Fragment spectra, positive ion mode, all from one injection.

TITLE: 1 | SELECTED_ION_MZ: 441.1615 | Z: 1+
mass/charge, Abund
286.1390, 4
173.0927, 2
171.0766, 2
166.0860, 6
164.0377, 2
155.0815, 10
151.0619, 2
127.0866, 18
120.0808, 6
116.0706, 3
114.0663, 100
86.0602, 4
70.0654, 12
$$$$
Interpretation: Small ions: 155.0815 C7H11N2O2+, 127.0866 C6H11N2O+, 120.0808 C8H10N+, 114.0663 C4H8N3O+, 70.0654 C4H8N+. It comes off at 28 s.

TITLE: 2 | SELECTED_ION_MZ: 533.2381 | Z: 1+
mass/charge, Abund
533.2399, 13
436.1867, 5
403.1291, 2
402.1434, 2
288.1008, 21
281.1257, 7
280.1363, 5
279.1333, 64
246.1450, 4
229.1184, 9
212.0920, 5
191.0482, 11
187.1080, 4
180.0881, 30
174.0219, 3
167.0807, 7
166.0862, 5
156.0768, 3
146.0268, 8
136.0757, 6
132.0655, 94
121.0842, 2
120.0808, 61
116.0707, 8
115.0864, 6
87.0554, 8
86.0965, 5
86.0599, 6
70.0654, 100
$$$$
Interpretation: Ion C21H37N6O8S+, likely [M+H]+ of C21H36N6O8S; structure open. This scan alone may not settle the call. It comes off at 33 s.
Peaks:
- m/z 533.2399 C21H37N6O8S+ (precursor)
- m/z 436.1867 C16H30N5O7S+
- m/z 279.1333 C14H19N2O4+
- m/z 246.1450 C10H20N3O4+
- m/z 229.1184 C10H17N2O4+
- m/z 212.0920 C10H14NO4+
- m/z 187.1080 C8H15N2O3+
- m/z 180.0881 C7H10N5O+
- m/z 167.0807 C8H11N2O2+
- m/z 166.0862 C9H12NO2+
- m/z 146.0268 C5H8NO2S+
- m/z 136.0757 C8H10NO+
- m/z 132.0655 C5H10NO3+
- m/z 120.0808 C8H10N+
- m/z 116.0707 C5H10NO2+
- m/z 115.0864 C5H11N2O+
- m/z 87.0554 C3H7N2O+
- m/z 86.0965 C5H12N+
- m/z 86.0599 C4H8NO+
- m/z 70.0654 C4H8N+

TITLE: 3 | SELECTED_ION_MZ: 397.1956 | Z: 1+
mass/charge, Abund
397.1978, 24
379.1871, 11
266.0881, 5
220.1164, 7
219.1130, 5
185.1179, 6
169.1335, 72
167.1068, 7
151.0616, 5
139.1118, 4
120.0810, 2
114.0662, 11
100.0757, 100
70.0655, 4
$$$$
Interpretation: Small ions: 169.1335 C9H17N2O+, 151.0616 C6H7N4O+, 114.0662 C4H8N3O+, 100.0757 C5H10NO+. Formula candidates: C18H26N6NaO3+ (84% of fragment height). It comes off at 37 s.

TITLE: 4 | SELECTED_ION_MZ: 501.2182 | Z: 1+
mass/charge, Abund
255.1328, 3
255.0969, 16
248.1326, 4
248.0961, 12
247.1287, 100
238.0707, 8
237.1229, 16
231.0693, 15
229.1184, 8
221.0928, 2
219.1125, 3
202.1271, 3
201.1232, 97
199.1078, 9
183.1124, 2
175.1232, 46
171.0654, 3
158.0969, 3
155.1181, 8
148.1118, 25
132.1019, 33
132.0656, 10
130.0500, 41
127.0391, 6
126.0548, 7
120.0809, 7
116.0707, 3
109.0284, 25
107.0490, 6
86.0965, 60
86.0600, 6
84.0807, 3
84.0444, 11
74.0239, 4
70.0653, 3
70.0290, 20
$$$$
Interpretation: Small ions: 155.1181 C8H15N2O+, 148.1118 C10H14N+, 132.1019 C6H14NO2+, 132.0656 C5H10NO3+, 130.0500 C5H8NO3+, 127.0391 C6H7O3+, 126.0548 C6H8NO2+, 120.0809 C8H10N+, 109.0284 C6H5O2+, 107.0490 C7H7O+, 86.0965 C5H12N+, 86.0600 C4H8NO+, 84.0444 C4H6NO+, 70.0290 C3H4NO+. Commonly read as 86.0965 (leucine or isoleucine immonium), though other structures fit. Formula candidates: C21H33N4O10+ (96% of fragment height). It comes off at 38 s.

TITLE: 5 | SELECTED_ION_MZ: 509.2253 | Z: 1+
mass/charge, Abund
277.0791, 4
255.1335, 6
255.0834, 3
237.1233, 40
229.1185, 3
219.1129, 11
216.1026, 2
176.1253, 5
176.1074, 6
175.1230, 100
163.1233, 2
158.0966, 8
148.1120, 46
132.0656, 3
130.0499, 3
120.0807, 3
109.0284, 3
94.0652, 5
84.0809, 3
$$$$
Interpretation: Small ions: 158.0966 C11H12N+, 148.1120 C10H14N+. It comes off at 40 s.

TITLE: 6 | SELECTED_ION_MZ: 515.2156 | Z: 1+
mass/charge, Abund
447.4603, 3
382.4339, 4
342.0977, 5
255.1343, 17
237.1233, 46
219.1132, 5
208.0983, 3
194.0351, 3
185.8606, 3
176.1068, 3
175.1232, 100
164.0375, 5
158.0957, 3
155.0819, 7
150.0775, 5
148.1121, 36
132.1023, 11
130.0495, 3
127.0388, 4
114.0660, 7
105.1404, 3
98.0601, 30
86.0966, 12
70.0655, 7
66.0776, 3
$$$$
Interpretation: Small ions: 155.0819 C7H11N2O2+, 150.0775 C6H8N5+, 148.1121 C10H14N+, 132.1023 C6H14NO2+, 114.0660 C4H8N3O+, 98.0601 C5H8NO+, 86.0966 C5H12N+, 70.0655 C4H8N+. It comes off at 46 s.

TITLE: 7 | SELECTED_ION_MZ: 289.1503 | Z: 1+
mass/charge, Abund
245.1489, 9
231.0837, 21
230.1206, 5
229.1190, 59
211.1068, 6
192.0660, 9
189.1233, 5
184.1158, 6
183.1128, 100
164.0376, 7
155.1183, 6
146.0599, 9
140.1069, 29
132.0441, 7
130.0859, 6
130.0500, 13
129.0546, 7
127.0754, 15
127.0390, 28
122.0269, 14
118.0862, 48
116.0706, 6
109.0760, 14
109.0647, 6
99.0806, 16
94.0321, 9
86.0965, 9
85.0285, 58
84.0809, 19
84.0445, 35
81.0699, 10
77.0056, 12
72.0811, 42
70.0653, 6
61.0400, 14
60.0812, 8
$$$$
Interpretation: Tentative composition C11H21N4O5+. It comes off at 46 s.
Peaks:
- m/z 229.1190 C10H17N2O4+
- m/z 211.1068 C10H15N2O3+
- m/z 192.0660 C10H10NO3+
- m/z 189.1233 C8H17N2O3+
- m/z 183.1128 C9H15N2O2+
- m/z 155.1183 C8H15N2O+
- m/z 146.0599 C9H8NO+
- m/z 140.1069 C8H14NO+
- m/z 132.0441 C8H6NO+
- m/z 130.0859 C6H12NO2+
- m/z 130.0500 C5H8NO3+
- m/z 129.0546 C6H9O3+
- m/z 127.0754 C7H11O2+
- m/z 127.0390 C6H7O3+
- m/z 118.0862 C5H12NO2+
- m/z 116.0706 C5H10NO2+
- m/z 109.0760 C6H9N2+
- m/z 109.0647 C7H9O+
- m/z 99.0806 C6H11O+
- m/z 86.0965 C5H12N+
- m/z 85.0285 C4H5O2+
- m/z 84.0809 C5H10N+
- m/z 84.0445 C4H6NO+
- m/z 81.0699 C6H9+
- m/z 72.0811 C4H10N+
- m/z 70.0653 C4H8N+
- m/z 60.0812 C3H10N+

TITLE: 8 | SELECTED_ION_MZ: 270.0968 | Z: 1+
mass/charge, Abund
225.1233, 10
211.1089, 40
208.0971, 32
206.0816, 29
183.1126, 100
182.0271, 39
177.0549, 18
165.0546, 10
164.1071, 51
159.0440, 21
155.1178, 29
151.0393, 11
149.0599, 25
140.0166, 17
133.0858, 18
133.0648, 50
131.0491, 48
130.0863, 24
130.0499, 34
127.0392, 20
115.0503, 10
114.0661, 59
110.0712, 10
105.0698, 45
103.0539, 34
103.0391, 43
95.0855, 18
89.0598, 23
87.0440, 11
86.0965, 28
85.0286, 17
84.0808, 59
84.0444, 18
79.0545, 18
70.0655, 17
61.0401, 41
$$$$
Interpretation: Precursor loses CH2O2 + H2O to 206.0816. Small ions: 164.1071 C10H14NO+, 133.0858 C6H13O3+, 130.0863 C6H12NO2+, 130.0499 C5H8NO3+, 127.0392 C6H7O3+, 115.0503 C4H7N2O2+, 114.0661 C4H8N3O+, 110.0712 C5H8N3+, 105.0698 C8H9+, 103.0539 C8H7+, 103.0391 C4H7O3+, 95.0855 C7H11+, 89.0598 C4H9O2+, 87.0440 C4H7O2+, 86.0965 C5H12N+, 85.0286 C4H5O2+, 84.0808 C5H10N+, 84.0444 C4H6NO+, 79.0545 C6H7+, 70.0655 C4H8N+. Commonly read as 133.0858 (polyethylene glycol unit), 89.0598 (polyethylene glycol unit), 86.0965 (leucine or isoleucine immonium), though other structures fit. It comes off at 57 s.

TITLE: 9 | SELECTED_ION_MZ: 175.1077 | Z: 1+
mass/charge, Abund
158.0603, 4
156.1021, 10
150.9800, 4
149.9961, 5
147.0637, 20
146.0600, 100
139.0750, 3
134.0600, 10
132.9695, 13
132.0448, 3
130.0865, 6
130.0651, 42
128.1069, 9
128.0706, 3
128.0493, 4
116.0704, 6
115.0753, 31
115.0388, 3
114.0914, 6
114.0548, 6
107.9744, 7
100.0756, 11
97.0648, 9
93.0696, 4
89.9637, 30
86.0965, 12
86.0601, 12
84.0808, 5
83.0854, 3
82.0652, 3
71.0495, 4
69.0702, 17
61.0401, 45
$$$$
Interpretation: Ion C7H15N2O3+, likely [M+H]+ of C7H14N2O3; structure open. It comes off at 64 s.

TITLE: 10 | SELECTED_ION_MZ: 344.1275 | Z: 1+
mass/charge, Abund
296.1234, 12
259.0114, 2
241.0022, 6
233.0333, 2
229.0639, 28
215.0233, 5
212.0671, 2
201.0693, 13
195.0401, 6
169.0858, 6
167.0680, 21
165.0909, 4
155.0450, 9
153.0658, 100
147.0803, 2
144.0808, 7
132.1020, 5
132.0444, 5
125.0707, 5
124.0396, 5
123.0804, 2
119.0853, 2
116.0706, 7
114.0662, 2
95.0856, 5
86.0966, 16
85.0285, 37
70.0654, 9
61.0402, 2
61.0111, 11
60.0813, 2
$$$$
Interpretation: Precursor loses CH4S to 296.1234. Small ions: 155.0450 C6H7N2O3+, 153.0658 C7H9N2O2+, 144.0808 C10H10N+, 132.1020 C6H14NO2+, 124.0396 C6H6NO2+, 116.0706 C5H10NO2+, 86.0966 C5H12N+, 85.0285 C4H5O2+, 70.0654 C4H8N+. Commonly read as 86.0966 (leucine or isoleucine immonium), 85.0285 (the acylcarnitine marker), though other structures fit. Formula candidates: C14H22N3O5S+ (87% of fragment height). It comes off at 75 s.

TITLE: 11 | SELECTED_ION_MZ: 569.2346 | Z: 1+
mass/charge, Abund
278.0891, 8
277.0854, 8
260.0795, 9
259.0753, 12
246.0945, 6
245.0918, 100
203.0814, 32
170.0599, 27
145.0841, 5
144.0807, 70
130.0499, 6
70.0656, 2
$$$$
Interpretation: Small ions: 144.0807 C10H10N+, 130.0499 C5H8NO3+. It comes off at 93 s.

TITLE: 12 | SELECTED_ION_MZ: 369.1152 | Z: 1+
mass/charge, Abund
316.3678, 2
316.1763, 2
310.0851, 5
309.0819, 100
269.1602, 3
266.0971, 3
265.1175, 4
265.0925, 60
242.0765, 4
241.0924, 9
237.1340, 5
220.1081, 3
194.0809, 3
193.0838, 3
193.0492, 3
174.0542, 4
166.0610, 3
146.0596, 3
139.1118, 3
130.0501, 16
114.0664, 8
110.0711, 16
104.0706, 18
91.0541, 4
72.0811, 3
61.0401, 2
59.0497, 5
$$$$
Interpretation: Ion formula C15H22NaO9+; adduct and structure open. Another ion of the same compound would help confirm this. Some main peaks are unassigned, so the spectrum may be mixed. It comes off at 101 s.

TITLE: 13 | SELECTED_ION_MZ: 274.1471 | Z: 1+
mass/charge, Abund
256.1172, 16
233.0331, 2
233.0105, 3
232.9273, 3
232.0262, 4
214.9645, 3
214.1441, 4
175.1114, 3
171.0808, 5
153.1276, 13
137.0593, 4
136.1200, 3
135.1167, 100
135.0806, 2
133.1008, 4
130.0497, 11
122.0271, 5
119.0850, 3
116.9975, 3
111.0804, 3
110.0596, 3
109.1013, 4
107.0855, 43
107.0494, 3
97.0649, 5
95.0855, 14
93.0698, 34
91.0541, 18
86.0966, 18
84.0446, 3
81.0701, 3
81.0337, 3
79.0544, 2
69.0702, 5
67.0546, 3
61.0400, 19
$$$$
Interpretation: Ion C13H24NO3S+, likely [M+H]+ of C13H23NO3S; structure open. It comes off at 106 s.
Peaks:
- m/z 153.1276 C10H17O+
- m/z 135.1167 C10H15+
- m/z 130.0497 C5H8NO3+
- m/z 122.0271 C3H8NO2S+
- m/z 107.0855 C8H11+
- m/z 97.0649 C6H9O+
- m/z 95.0855 C7H11+
- m/z 93.0698 C7H9+
- m/z 91.0541 C7H7+
- m/z 86.0966 C5H12N+
- m/z 69.0702 C5H9+
Possible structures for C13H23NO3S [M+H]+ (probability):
- CC1(O)CC2C(CC1SCC(N)C(=O)O)C2(C)C (0.06)
- CC1CCC(C(C)(C)SCC(N)C(=O)O)C(=O)C1 (0.05)
- none of these (0.89)

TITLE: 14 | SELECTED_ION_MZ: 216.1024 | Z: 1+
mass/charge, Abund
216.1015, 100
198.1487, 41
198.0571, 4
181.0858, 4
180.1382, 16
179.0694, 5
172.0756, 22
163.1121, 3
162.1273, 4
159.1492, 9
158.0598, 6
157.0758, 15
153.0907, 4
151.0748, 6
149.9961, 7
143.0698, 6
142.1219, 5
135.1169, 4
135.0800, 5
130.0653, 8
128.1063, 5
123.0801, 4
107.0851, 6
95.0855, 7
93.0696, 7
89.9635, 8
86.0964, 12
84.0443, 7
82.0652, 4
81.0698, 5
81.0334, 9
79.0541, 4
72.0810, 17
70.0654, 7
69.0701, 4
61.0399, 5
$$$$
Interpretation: Small ions: 130.0653 C9H8N+, 107.0851 C8H11+, 95.0855 C7H11+, 93.0696 C7H9+, 84.0443 C4H6NO+, 82.0652 C5H8N+, 81.0698 C6H9+, 81.0334 C5H5O+, 79.0541 C6H7+, 70.0654 C4H8N+, 69.0701 C5H9+. Commonly read as 130.0653 (indole methylene), 84.0443 (glutamate or glutamine fragment), 70.0654 (proline immonium), though other structures fit. It comes off at 122 s.

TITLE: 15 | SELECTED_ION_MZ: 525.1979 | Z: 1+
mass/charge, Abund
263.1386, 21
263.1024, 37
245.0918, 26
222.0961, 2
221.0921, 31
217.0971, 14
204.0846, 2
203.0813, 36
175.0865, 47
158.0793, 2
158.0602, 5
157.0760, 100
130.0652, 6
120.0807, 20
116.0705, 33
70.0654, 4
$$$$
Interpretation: Tentative composition C26H29N4O8+. It comes off at 124 s.
Peaks:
- m/z 263.1386 C14H19N2O3+
- m/z 263.1024 C13H15N2O4+
- m/z 245.0918 C13H13N2O3+
- m/z 221.0921 C11H13N2O3+
- m/z 217.0971 C12H13N2O2+
- m/z 203.0813 C11H11N2O2+
- m/z 175.0865 C10H11N2O+
- m/z 158.0602 C10H8NO+
- m/z 157.0760 C10H9N2+
- m/z 130.0652 C9H8N+
- m/z 120.0807 C8H10N+
- m/z 116.0705 C5H10NO2+
- m/z 70.0654 C4H8N+
Possible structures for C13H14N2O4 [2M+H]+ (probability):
- CC(=O)N1C(C(=O)O)CC2(O)c3ccccc3NC12 (0.21)
- 2-acetamido-3-(1-hydroxyindol-3-yl)propanoic acid, CC(=O)NC(Cc1cn(O)c2ccccc12)C(=O)O (0.08)
- O-acetyl tryptophol, CC(=O)OC(=O)C(N)Cc1cn(O)c2ccccc12 (0.03)
- none of these (0.68)

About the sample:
Species: Homo sapiens
Mass spectrometer: Q Exactive
Clinical group: no diabetes, overweight
Material: urine
Method: C18 RP-UHPLC, positive mode, Q Exactive
Title: IIN - Seed Urine Data
Tags: Urine, Diabetes, Human
